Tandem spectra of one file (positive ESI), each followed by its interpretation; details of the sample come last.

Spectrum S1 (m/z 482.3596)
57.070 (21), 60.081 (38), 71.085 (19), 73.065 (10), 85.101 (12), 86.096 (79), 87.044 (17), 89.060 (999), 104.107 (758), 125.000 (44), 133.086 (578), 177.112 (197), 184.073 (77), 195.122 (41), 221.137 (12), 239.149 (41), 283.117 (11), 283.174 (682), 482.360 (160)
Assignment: Tentatively the lipid LPC O-16:0 (C24H52NO6P, [M+H]+). Confidence 0.63.
Peaks: m/z 86.096 C5H12N+; m/z 104.107 C5H14NO+; m/z 125.000 C2H6O4P+; m/z 184.073 C5H15NO4P+; m/z 482.360 C24H53NO6P+ precursor

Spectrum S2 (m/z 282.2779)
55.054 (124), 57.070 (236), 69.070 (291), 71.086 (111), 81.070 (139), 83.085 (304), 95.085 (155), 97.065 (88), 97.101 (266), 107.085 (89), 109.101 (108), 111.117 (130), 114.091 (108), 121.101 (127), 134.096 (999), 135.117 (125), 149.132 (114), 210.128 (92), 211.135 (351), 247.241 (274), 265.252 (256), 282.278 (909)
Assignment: Ion formula C18H36NO+; adduct and structure open. This scan alone may not settle the call. Confidence 0.93.
Peaks: m/z 55.054 C4H7+; m/z 57.070 C4H9+; m/z 69.070 C5H9+; m/z 71.086 C5H11+; m/z 81.070 C6H9+; m/z 83.085 C6H11+; m/z 95.085 C7H11+; m/z 97.065 C6H9O+; m/z 97.101 C7H13+; m/z 107.085 C8H11+; m/z 109.101 C8H13+; m/z 111.117 C8H15+; m/z 114.091 C6H12NO+; m/z 121.101 C9H13+; m/z 135.117 C10H15+; m/z 149.132 C11H17+; m/z 247.241 C18H31+ loss of H2O + NH3; m/z 265.252 C18H33O+ loss of NH3; m/z 282.278 C18H36NO+ precursor

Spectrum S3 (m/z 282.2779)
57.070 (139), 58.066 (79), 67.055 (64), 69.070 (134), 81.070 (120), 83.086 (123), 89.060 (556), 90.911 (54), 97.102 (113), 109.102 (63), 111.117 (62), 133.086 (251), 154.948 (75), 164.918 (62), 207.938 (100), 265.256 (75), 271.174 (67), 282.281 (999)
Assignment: Ion formula C18H36NO+; adduct and structure open. This scan alone may not settle the call.

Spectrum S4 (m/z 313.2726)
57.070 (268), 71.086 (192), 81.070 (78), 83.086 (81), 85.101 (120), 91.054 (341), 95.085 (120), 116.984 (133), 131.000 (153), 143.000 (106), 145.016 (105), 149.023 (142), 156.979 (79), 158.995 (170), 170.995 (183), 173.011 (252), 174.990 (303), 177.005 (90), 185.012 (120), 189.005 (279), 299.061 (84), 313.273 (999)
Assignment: Ion formula C19H37O3+; adduct and structure open. This scan alone may not settle the call.

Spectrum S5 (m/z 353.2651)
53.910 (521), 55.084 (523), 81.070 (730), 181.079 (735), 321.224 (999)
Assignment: Ion formula C19H38NaO4+; adduct and structure open. This ion alone may not settle the call.

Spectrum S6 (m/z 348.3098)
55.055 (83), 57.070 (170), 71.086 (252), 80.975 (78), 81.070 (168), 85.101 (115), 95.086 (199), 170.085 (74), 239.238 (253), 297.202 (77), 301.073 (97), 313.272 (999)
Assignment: Ion formula C19H42NO4+; adduct and structure open. Confidence 1.00.
Peaks: m/z 55.055 C4H7+; m/z 57.070 C4H9+; m/z 71.086 C5H11+; m/z 81.070 C6H9+; m/z 85.101 C6H13+; m/z 95.086 C7H11+; m/z 239.238 C16H31O+

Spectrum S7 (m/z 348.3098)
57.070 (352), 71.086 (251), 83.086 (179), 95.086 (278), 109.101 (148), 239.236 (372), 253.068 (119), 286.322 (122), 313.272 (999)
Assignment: Ion formula C19H42NO4+; adduct and structure open. Likely class: Glycerolipids. Confidence 1.00.
Peaks: m/z 57.070 C4H9+; m/z 71.086 C5H11+; m/z 83.086 C6H11+; m/z 95.086 C7H11+; m/z 109.101 C8H13+; m/z 239.236 C16H31O+

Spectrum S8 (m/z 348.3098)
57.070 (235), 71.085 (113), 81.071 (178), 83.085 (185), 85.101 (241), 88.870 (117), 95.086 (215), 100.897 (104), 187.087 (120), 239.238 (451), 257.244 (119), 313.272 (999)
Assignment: Ion formula C19H42NO4+; adduct and structure open. Likely class: Glycerolipids. Confidence 1.00.
Peaks: m/z 57.070 C4H9+; m/z 71.085 C5H11+; m/z 81.071 C6H9+; m/z 83.085 C6H11+; m/z 85.101 C6H13+; m/z 95.086 C7H11+; m/z 239.238 C16H31O+

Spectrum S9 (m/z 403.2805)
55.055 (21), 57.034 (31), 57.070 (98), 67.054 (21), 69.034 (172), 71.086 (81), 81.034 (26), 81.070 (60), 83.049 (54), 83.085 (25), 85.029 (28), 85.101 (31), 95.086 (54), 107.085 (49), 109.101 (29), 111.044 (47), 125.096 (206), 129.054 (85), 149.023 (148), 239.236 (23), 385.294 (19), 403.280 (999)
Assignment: Probably MG 20:3, C23H40O4, as [M+Na]+. This scan alone may not settle the call. Confidence 0.74.
Peaks: m/z 55.055 C4H7+; m/z 57.034 C3H5O+; m/z 57.070 C4H9+; m/z 67.054 C5H7+; m/z 69.034 C4H5O+; m/z 71.086 C5H11+; m/z 81.034 C5H5O+; m/z 81.070 C6H9+; m/z 83.049 C5H7O+; m/z 83.085 C6H11+; m/z 85.029 C4H5O2+; m/z 85.101 C6H13+; m/z 95.086 C7H11+; m/z 107.085 C8H11+; m/z 109.101 C8H13+; m/z 111.044 C6H7O2+; m/z 125.096 C8H13O+; m/z 129.054 C6H9O3+; m/z 239.236 C16H31O+; m/z 403.280 C23H40NaO4+ precursor

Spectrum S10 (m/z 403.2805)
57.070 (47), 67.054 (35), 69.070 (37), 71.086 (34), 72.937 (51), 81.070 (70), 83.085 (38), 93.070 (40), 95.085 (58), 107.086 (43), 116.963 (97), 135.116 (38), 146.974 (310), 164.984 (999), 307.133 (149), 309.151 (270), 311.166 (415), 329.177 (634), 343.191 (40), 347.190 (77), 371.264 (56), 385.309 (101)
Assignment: Ion formula probably C23H40NaO4+. This scan alone may not settle the call.

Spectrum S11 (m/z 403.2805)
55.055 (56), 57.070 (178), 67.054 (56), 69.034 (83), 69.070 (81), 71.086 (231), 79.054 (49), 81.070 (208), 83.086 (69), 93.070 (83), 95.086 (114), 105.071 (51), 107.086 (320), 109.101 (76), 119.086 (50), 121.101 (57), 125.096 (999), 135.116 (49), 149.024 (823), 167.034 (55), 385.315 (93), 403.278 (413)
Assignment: Probably MG 20:3, C23H40O4, as [M+Na]+. Confidence 0.76.
Peaks: m/z 55.055 C4H7+; m/z 57.070 C4H9+; m/z 67.054 C5H7+; m/z 69.034 C4H5O+; m/z 69.070 C5H9+; m/z 71.086 C5H11+; m/z 79.054 C6H7+; m/z 81.070 C6H9+; m/z 83.086 C6H11+; m/z 93.070 C7H9+; m/z 95.086 C7H11+; m/z 105.071 C8H9+; m/z 107.086 C8H11+; m/z 109.101 C8H13+; m/z 119.086 C9H11+; m/z 121.101 C9H13+; m/z 125.096 C8H13O+; m/z 403.278 C23H40NaO4+ precursor

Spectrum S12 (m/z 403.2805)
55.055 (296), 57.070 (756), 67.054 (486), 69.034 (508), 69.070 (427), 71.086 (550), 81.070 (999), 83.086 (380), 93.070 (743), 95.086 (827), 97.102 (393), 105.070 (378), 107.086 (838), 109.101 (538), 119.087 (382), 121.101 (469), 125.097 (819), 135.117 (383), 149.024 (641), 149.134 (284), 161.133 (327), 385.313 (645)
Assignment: Probably MG 20:3, C23H40O4, as [M+Na]+. Confidence 0.78.
Peaks: m/z 55.055 C4H7+; m/z 57.070 C4H9+; m/z 67.054 C5H7+; m/z 69.034 C4H5O+; m/z 69.070 C5H9+; m/z 71.086 C5H11+; m/z 81.070 C6H9+; m/z 83.086 C6H11+; m/z 93.070 C7H9+; m/z 95.086 C7H11+; m/z 97.102 C7H13+; m/z 105.070 C8H9+; m/z 107.086 C8H11+; m/z 109.101 C8H13+; m/z 119.087 C9H11+; m/z 121.101 C9H13+; m/z 125.097 C8H13O+; m/z 135.117 C10H15+; m/z 161.133 C12H17+

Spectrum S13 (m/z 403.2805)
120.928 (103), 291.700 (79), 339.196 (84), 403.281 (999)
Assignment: Ion formula probably C23H40NaO4+. This scan alone may not settle the call.

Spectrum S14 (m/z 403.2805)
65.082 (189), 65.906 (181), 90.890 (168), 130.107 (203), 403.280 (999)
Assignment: Ion formula probably C23H40NaO4+. This scan alone may not settle the call.

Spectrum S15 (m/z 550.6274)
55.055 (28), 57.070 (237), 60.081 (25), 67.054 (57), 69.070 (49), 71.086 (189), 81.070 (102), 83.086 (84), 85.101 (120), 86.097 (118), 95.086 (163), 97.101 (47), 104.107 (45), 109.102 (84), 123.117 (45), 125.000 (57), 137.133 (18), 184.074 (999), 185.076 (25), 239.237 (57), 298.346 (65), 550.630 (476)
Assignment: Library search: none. Formula: undetermined. Fragments with one fitting formula: 109.102 C8H13+, 95.086 C7H11+, 86.097 C5H12N+, 85.101 C6H13+, 83.086 C6H11+, 81.070 C6H9+, 71.086 C5H11+, 67.054 C5H7+, 57.070 C4H9+.

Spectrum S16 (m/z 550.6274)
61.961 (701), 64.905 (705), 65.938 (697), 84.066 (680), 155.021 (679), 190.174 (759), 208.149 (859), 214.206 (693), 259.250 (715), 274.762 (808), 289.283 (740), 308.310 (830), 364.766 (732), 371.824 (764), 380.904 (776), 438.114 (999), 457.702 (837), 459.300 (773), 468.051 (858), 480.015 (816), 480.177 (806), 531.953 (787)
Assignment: Ion formula probably C38H80N+. Much of the strong signal is not assigned to this ion.

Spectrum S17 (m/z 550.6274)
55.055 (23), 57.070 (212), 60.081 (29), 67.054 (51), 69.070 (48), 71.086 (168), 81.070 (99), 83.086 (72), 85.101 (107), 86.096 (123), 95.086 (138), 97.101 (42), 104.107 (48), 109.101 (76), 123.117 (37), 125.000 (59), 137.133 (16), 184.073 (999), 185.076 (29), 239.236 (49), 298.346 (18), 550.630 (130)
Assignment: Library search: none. Formula: undetermined. Fragments with one fitting formula: 109.101 C8H13+, 95.086 C7H11+, 86.096 C5H12N+, 85.101 C6H13+, 83.086 C6H11+, 81.070 C6H9+, 71.086 C5H11+, 67.054 C5H7+, 57.070 C4H9+.

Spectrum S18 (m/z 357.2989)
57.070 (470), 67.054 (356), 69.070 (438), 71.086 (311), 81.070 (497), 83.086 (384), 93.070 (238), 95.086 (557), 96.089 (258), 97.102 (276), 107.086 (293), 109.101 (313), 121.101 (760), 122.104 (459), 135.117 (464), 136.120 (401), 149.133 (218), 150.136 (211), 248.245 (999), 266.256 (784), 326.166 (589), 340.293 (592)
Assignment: Ion formula C21H41O4+; adduct and structure open. Confidence 1.00.
Peaks: m/z 57.070 C4H9+; m/z 67.054 C5H7+; m/z 69.070 C5H9+; m/z 71.086 C5H11+; m/z 81.070 C6H9+; m/z 83.086 C6H11+; m/z 93.070 C7H9+; m/z 95.086 C7H11+; m/z 97.102 C7H13+; m/z 107.086 C8H11+; m/z 109.101 C8H13+; m/z 121.101 C9H13+; m/z 135.117 C10H15+; m/z 149.133 C11H17+

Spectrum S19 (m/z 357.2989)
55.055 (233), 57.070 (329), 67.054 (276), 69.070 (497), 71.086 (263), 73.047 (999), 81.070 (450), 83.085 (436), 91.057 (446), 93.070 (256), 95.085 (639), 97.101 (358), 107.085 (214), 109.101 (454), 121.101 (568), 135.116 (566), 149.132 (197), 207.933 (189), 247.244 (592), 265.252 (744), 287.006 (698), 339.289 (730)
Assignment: Ion formula C21H41O4+; adduct and structure open. Confidence 1.00.
Peaks: m/z 55.055 C4H7+; m/z 57.070 C4H9+; m/z 67.054 C5H7+; m/z 69.070 C5H9+; m/z 71.086 C5H11+; m/z 81.070 C6H9+; m/z 83.085 C6H11+; m/z 93.070 C7H9+; m/z 95.085 C7H11+; m/z 97.101 C7H13+; m/z 107.085 C8H11+; m/z 109.101 C8H13+; m/z 121.101 C9H13+; m/z 135.116 C10H15+; m/z 149.132 C11H17+; m/z 265.252 C18H33O+ loss of C3H8O3; m/z 339.289 C21H39O3+ loss of H2O

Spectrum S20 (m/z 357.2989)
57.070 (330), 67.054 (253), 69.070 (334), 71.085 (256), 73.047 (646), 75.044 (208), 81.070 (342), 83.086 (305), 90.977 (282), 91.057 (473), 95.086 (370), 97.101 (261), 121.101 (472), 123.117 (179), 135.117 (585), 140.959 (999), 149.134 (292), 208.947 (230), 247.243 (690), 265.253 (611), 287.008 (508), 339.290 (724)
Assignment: Ion formula C21H41O4+; adduct and structure open. Confidence 1.00.
Peaks: m/z 57.070 C4H9+; m/z 67.054 C5H7+; m/z 69.070 C5H9+; m/z 71.085 C5H11+; m/z 75.044 C3H7O2+; m/z 81.070 C6H9+; m/z 83.086 C6H11+; m/z 95.086 C7H11+; m/z 97.101 C7H13+; m/z 121.101 C9H13+; m/z 123.117 C9H15+; m/z 135.117 C10H15+; m/z 247.243 C18H31+; m/z 265.253 C18H33O+ loss of C3H8O3; m/z 339.290 C21H39O3+ loss of H2O

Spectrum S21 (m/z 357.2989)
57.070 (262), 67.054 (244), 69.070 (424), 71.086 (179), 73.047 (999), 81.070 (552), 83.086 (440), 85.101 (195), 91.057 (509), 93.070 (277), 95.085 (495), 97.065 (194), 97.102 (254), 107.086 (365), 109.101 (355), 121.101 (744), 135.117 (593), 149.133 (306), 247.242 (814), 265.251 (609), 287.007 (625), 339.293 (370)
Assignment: Ion formula C21H41O4+; adduct and structure open. Confidence 1.00.
Peaks: m/z 57.070 C4H9+; m/z 67.054 C5H7+; m/z 69.070 C5H9+; m/z 71.086 C5H11+; m/z 81.070 C6H9+; m/z 83.086 C6H11+; m/z 85.101 C6H13+; m/z 93.070 C7H9+; m/z 95.085 C7H11+; m/z 97.065 C6H9O+; m/z 97.102 C7H13+; m/z 107.086 C8H11+; m/z 109.101 C8H13+; m/z 121.101 C9H13+; m/z 135.117 C10H15+; m/z 149.133 C11H17+; m/z 247.242 C18H31+

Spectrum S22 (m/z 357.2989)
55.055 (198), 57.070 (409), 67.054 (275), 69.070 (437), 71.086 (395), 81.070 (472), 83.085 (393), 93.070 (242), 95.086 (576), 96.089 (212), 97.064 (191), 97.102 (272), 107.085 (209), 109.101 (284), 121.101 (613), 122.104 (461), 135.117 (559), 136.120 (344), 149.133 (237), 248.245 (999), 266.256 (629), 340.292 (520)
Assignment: Ion formula C21H41O4+; adduct and structure open. Confidence 1.00.
Peaks: m/z 55.055 C4H7+; m/z 57.070 C4H9+; m/z 67.054 C5H7+; m/z 69.070 C5H9+; m/z 71.086 C5H11+; m/z 81.070 C6H9+; m/z 83.085 C6H11+; m/z 93.070 C7H9+; m/z 95.086 C7H11+; m/z 97.064 C6H9O+; m/z 97.102 C7H13+; m/z 107.085 C8H11+; m/z 109.101 C8H13+; m/z 121.101 C9H13+; m/z 135.117 C10H15+; m/z 149.133 C11H17+
